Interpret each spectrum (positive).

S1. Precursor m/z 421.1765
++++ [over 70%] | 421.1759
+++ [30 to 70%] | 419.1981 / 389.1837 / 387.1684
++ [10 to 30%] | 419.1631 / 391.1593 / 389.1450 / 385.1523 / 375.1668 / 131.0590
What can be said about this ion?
Tentative composition C24H25N2O5+. A better scan would help confirm this. Observed at 32 s.

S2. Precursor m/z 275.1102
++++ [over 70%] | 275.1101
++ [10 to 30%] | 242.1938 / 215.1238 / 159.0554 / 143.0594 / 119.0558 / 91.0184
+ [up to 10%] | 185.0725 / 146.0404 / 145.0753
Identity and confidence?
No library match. Formula: undetermined. Observed at 40 s.

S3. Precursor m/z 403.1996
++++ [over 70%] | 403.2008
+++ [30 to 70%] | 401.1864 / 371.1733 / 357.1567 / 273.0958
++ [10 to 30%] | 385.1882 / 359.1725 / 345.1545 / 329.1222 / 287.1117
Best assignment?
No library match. Formula: undetermined. Precursor loses H2O to 385.1882, CH4O to 371.1733, C2H6O to 357.1567. Observed at 139 s.

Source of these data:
Organism or sample type: Sarcophyton glaucum
Instrument: maXis
Study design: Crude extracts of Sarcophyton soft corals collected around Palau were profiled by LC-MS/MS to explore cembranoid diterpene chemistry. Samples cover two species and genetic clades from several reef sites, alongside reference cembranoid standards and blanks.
Latitude and longitude as deposited: 7.70 N, 134.56 E
Material: soft coral crude extract
Method: C18 reverse phase, ESI positive, maXis
Strain: S. glaucum clade D
Extract: dichloromethane-methanol (1:1)
Study: Sarcophyton coral samples from Palau
Tags: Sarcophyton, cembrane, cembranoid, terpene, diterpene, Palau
